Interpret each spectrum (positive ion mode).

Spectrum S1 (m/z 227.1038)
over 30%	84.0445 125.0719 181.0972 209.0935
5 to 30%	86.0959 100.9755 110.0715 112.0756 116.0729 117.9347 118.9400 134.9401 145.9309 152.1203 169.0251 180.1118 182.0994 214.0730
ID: Composition C10H15N2O4+; not identified further. This scan alone may not settle the call. tR 1.4 min.

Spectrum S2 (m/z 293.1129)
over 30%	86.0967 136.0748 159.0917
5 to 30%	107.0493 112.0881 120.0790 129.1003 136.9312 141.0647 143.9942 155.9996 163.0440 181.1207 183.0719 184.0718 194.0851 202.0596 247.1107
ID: Best ion formula, uncertain: C14H17N2O5+. This scan alone may not settle the call. tR 1.4 min.

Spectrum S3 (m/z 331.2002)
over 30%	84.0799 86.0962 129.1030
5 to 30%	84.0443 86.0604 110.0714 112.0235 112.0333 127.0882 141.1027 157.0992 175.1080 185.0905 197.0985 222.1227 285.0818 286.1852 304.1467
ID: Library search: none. No confident formula. Low-mass fragments fit 141.1027 C7H13N2O+, 129.1030 C6H13N2O+, 86.0962 C5H12N+, 86.0604 C4H8NO+, 84.0799 C5H10N+, 84.0443 C4H6NO+. tR 1.5 min.

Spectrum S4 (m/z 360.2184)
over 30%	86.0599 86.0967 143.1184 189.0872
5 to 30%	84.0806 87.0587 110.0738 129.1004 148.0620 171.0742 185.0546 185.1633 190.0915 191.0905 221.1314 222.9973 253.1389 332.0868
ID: Best ion formula, uncertain: C21H30NO4+. This scan alone may not settle the call. tR 1.5 min.

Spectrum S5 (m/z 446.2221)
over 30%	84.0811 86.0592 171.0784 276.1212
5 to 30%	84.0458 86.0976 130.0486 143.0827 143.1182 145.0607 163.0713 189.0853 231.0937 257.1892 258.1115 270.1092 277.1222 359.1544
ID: Best ion formula, uncertain: C18H32N5O8+. This scan alone may not settle the call. (p = 0.66). tR 1.6 min.
Peak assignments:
- 84.0811: C5H10N+
- 86.0592: C4H8NO+
- 143.1182: C7H15N2O+
- 145.0607: C5H9N2O3+
- 163.0713: C5H11N2O4+
- 171.0784: C10H9N3+•
- 231.0937: C4H15N4O7+
- 257.1892: C16H23N3+•
- 258.1115: C15H16NO3+
- 270.1092: C11H16N3O5+
- 359.1544: C14H23N4O7+ (loss of C4H9NO)

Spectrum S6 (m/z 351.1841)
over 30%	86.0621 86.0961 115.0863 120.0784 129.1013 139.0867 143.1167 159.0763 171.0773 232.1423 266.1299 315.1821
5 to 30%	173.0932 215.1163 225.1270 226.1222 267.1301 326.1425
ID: Best ion formula, uncertain: C19H28ClN2O2+. This scan alone may not settle the call. Much of the strong signal is not assigned to this ion. tR 1.6 min.

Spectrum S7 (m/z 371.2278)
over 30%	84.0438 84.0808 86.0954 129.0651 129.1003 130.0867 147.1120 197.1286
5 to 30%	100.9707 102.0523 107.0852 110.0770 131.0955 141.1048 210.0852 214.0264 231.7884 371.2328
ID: Composition C17H31N4O5+; not identified further. This scan alone may not settle the call. (p = 0.96). tR 1.6 min.
Peak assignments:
- 84.0438: C4H6NO+
- 84.0808: C5H10N+
- 107.0852: C8H11+
- 129.0651: C5H9N2O2+
- 130.0867: C6H12NO2+
- 147.1120: C6H15N2O2+
- 197.1286: C10H17N2O2+
- 371.2328: C17H31N4O5+ precursor

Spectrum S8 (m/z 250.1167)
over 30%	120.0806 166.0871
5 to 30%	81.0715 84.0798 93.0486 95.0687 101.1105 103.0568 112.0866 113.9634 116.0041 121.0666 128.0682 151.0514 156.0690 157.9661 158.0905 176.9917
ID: Ion C10H17N3NaO3+, likely [M+Na]+ of C10H17N3O3; structure open. Another ion of the same compound would help confirm this. (p = 0.72). tR 1.6 min.
Peak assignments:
- 84.0798: C5H10N+
- 112.0866: C5H10N3+
- 120.0806: C8H10N+
- 128.0682: C4H11NNaO2+
- 158.0905: C4H13N3NaO2+ (loss of C6H4O)
- 166.0871: C9H12NO2+ (loss of CH5N2NaO)

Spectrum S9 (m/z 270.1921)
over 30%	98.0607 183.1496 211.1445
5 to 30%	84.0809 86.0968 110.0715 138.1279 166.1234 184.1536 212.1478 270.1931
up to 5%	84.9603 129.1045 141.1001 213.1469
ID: [M+H]+ of C12H23N5O2; a weak lead is cyclo(L-Leu-Arg), CC(C)CC1NC(=O)C(CCCNC(=N)N)NC1=O or something close to it. Likely class: Carboxylic acids and derivatives. (p = 0.51). tR 1.7 min.
Peak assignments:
- 84.0809: C5H10N+
- 86.0968: C5H12N+
- 98.0607: C5H8NO+
- 110.0715: C5H8N3+
- 138.1279: C9H16N+
- 166.1234: C10H16NO+
- 183.1496: C10H19N2O+ (loss of C2H5N3O)
- 211.1445: C11H19N2O2+ (loss of CH5N3)
- 270.1931: C12H24N5O2+ precursor
Candidates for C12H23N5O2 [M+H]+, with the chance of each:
- cyclo(L-Leu-Arg), CC(C)CC1NC(=O)C(CCCNC(=N)N)NC1=O 0.44
- CCC(C)C1NC(=O)C(CCCNC(=N)N)NC1=O (in silico) 0.07
- not listed 0.49

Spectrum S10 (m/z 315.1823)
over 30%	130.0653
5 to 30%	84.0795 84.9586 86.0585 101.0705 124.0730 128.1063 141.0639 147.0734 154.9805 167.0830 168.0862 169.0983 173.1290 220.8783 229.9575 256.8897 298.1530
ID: Ion C17H23N4O2+, likely [M+H]+ of C17H22N4O2; structure open. This scan alone may not settle the call. (p = 0.74). tR 1.7 min.
Peak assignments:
- 101.0705: C4H9N2O+
- 128.1063: C7H14NO+
- 130.0653: C9H8N+
- 173.1290: C8H17N2O2+

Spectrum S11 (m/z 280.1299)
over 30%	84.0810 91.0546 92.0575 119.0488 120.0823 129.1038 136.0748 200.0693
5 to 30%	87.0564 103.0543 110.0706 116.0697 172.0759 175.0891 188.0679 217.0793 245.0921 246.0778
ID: [M+H]+ of C13H17N3O4; a weak lead is asparaginyl-phenylalanine, NC(=O)CC(N)C(=O)NC(Cc1ccccc1)C(=O)O or something close to it. This scan alone may not settle the call. (p = 0.67). tR 1.7 min.
Peak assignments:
- 84.0810: C5H10N+
- 91.0546: C7H7+
- 103.0543: C8H7+
- 110.0706: C5H8N3+
- 116.0697: C5H10NO2+
- 119.0488: C8H7O+
- 136.0748: C8H10NO+
- 172.0759: C11H10NO+
- 245.0921: C13H13N2O3+ (loss of H2O + NH3)
Candidates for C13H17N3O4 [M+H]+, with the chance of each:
- asparaginyl-phenylalanine, NC(=O)CC(N)C(=O)NC(Cc1ccccc1)C(=O)O 0.25
- NC(=O)C(Cc1ccccc1)NC(=O)C(N)CC(=O)O 0.08
- Phe-Asn, NC(=O)CC(NC(=O)C(N)Cc1ccccc1)C(=O)O 0.03
- not listed 0.64

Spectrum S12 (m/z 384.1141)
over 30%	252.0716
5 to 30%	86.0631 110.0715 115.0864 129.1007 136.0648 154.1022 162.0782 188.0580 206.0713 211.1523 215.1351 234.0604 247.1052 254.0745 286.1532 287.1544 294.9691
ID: Tentatively S-N6-succinyladenosine, O=C(O)CC(Nc1ncnc2c1ncn2C1OC(CO)C(O)C1O)C(=O)O (C14H17N5O8, [M+H]+). (p = 0.51). tR 1.7 min.
Peak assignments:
- 110.0715: C5H8N3+
- 115.0864: C5H11N2O+
- 162.0782: C7H8N5+
- 188.0580: C10H8N2O2+•
- 206.0713: C13H8N3+
- 234.0604: C8H12NO7+
Candidates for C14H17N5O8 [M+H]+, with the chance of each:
- S-N6-succinyladenosine, O=C(O)CC(Nc1ncnc2c1ncn2C1OC(CO)C(O)C1O)C(=O)O 0.51
- not listed 0.49

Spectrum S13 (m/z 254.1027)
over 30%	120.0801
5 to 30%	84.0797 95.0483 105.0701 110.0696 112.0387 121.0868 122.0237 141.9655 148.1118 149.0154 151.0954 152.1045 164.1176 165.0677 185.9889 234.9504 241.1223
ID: Best ion formula, uncertain: C12H16NO5+. (p = 0.55). tR 1.7 min.
Peak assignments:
- 95.0483: C6H7O+
- 105.0701: C8H9+
- 112.0387: C5H6NO2+
- 120.0801: C8H10N+
- 122.0237: C6H4NO2+
- 148.1118: C10H14N+

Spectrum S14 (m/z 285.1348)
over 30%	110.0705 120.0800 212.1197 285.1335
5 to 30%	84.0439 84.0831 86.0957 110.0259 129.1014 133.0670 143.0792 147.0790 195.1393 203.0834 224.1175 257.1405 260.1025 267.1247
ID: Ion C15H17N4O2+, likely [M+H]+ of C15H16N4O2; structure open. This scan alone may not settle the call. (p = 0.75). tR 1.8 min.
Peak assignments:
- 84.0439: C4H6NO+
- 86.0957: C5H12N+
- 110.0705: C5H8N3+
- 120.0800: C8H10N+
- 224.1175: C14H14N3+ (loss of CH3NO2)
- 257.1405: C14H17N4O+ (loss of CO)
- 267.1247: C15H15N4O+ (loss of H2O)
- 285.1335: C15H17N4O2+ precursor
Candidates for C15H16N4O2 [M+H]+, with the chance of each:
- CYCLO(-HIS-PHE), O=C1NC(Cc2cnc[nH]2)C(=O)NC1Cc1ccccc1 0.28
- not listed 0.72

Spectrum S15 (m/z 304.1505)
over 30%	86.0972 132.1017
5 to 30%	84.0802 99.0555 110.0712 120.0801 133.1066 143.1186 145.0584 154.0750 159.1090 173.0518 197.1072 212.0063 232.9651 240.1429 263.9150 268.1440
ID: Best ion formula, uncertain: C12H22N3O6+. (p = 0.57). tR 1.8 min.
Peak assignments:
- 84.0802: C5H10N+
- 86.0972: C5H12N+
- 99.0555: C4H7N2O+
- 110.0712: C5H8N3+
- 120.0801: C8H10N+
- 132.1017: C6H14NO2+
- 143.1186: C7H15N2O+
Candidates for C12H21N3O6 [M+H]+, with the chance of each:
- Asp-Gly-Ile, CCC(C)C(NC(=O)CNC(=O)C(N)CC(=O)O)C(=O)O 0.14
- Asp-Gly-Leu, CC(C)CC(NC(=O)CNC(=O)C(N)CC(=O)O)C(=O)O 0.08
- Gly-Asp-Ile, CCC(C)C(NC(=O)C(CC(=O)O)NC(=O)CN)C(=O)O 0.08
- Gly-Asp-Leu, CC(C)CC(NC(=O)C(CC(=O)O)NC(=O)CN)C(=O)O 0.07
- Leu-Gly-Asp, CC(C)CC(N)C(=O)NCC(=O)NC(CC(=O)O)C(=O)O 0.03
- not listed 0.60

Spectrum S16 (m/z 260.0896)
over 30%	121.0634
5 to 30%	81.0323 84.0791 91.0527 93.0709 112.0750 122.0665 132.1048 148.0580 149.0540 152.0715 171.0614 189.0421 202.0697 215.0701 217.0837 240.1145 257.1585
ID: Best ion formula, uncertain: C12H15NNaO4+. This scan alone may not settle the call. tR 1.8 min.

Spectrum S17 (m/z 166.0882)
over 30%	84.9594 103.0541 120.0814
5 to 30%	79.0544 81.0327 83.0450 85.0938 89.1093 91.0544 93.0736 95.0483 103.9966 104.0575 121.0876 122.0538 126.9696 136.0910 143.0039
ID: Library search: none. No confident formula. Low-mass fragments fit 120.0814 C8H10N+, 91.0544 C7H7+, 79.0544 C6H7+. tR 1.8 min.

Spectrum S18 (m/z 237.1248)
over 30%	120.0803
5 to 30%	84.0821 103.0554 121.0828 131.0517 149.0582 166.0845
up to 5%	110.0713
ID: Ion C12H17N2O3+, likely [M+H]+ of C12H16N2O3; structure open. Likely class: Carboxylic acids and derivatives. This scan alone may not settle the call. (p = 0.87). tR 1.9 min.
Peak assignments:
- 120.0803: C8H10N+
Candidates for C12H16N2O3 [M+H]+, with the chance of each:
- Ala-phe, CC(N)C(=O)NC(Cc1ccccc1)C(=O)O 0.14
- not listed 0.86

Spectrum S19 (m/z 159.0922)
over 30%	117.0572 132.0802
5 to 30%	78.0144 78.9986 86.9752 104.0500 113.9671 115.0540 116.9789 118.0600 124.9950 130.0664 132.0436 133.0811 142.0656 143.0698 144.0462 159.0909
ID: Ion C10H11N2+, likely [M+H]+ of C10H10N2; structure open. This scan alone may not settle the call. (p = 0.90). tR 1.9 min.
Peak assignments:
- 104.0500: C7H6N+ (loss of C3H5N)
- 115.0540: C9H7+ (loss of CH4N2)
- 117.0572: C8H7N+•
- 132.0802: C9H10N+ (loss of HCN)
- 142.0656: C10H8N+ (loss of NH3)
- 159.0909: C10H11N2+ precursor
Candidates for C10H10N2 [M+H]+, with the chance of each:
- 1,2,3,4-tetrahydropyrrolo[2,3-b]indole, c1ccc2c3c([nH]c2c1)NCC3 0.26
- 4-(1H-pyridin-4-ylidene)-1H-pyridine, C1=CC(=C2C=CNC=C2)C=CN1 0.06
- 3-(aziridin-2-yl)-1H-indole, c1ccc2c(C3CN3)c[nH]c2c1 0.04
- 1,2,3,4-tetrahydropyrrolo[3,4-b]indole, c1ccc2c3c([nH]c2c1)CNC3 0.04
- 2-(1H-indol-3-yl)ethanimine, N=CCc1c[nH]c2ccccc12 0.03
- not listed 0.57

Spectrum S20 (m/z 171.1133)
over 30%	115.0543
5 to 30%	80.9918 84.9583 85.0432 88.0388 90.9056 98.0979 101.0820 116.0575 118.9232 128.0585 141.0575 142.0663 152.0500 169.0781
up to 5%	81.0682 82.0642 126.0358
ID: Best ion formula, uncertain: C8H15N2O2+. Much of the strong signal is not assigned to this ion. tR 1.9 min.

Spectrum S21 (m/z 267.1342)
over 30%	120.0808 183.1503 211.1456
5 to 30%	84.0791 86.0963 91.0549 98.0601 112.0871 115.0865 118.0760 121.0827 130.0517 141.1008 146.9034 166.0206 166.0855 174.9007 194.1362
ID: [M+H]+ of C13H18N2O4; a weak lead is H-Thr-Phe-OH, CC(O)C(N)C(=O)NC(Cc1ccccc1)C(=O)O or something close to it. Likely class: Carboxylic acids and derivatives. (p = 0.58). tR 1.9 min.
Peak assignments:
- 86.0963: C5H12N+
- 91.0549: C7H7+
- 98.0601: C5H8NO+
- 115.0865: C5H11N2O+
- 120.0808: C8H10N+
- 166.0855: C9H12NO2+
Candidates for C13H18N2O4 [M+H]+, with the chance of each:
- H-Thr-Phe-OH, CC(O)C(N)C(=O)NC(Cc1ccccc1)C(=O)O 0.12
- 2-(2-hydroxypropylcarbamoylamino)-3-phenylpropanoic acid, CC(O)CNC(=O)NC(Cc1ccccc1)C(=O)O 0.05
- not listed 0.83

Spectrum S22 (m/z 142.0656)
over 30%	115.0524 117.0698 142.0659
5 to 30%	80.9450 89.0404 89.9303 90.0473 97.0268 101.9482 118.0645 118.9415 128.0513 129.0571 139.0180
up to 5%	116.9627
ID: Composition C10H8N+; not identified further. This scan alone may not settle the call. Much of the strong signal is not assigned to this ion. tR 2.0 min.

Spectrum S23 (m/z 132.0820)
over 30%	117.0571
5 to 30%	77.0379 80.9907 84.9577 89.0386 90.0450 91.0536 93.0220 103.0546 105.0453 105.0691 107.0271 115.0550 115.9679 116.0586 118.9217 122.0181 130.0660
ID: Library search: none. No confident formula. Mass differences fit NH3 to 115.0550. Low-mass fragments fit 130.0660 C9H8N+, 115.0550 C9H7+, 105.0691 C8H9+, 103.0546 C8H7+, 91.0536 C7H7+, 89.0386 C7H5+, 77.0379 C6H5+. tR 2.0 min.

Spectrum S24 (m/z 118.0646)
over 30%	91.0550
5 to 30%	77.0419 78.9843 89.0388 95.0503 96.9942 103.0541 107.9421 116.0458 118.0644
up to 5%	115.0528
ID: Composition C8H8N+; not identified further. This scan alone may not settle the call. (p = 0.98). tR 2.0 min.
Peak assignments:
- 89.0388: C7H5+ (loss of CH3N)
- 91.0550: C7H7+ (loss of HCN)
- 118.0644: C8H8N+ precursor

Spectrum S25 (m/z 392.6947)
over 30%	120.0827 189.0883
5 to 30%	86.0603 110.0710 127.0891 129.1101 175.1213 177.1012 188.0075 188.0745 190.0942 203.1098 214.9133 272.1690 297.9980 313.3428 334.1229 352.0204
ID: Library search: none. No confident formula. Low-mass fragments fit 110.0710 C5H8N3+, 86.0603 C4H8NO+. tR 2.0 min.

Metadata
MS platform: maXis
Strain: Parabacteroides sp. 31_2
Medium: fecal culture medium with bile salts
Method: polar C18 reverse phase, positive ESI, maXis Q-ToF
Time: 72 h anaerobic incubation
Run type: medium control
Extract: methanol
Study: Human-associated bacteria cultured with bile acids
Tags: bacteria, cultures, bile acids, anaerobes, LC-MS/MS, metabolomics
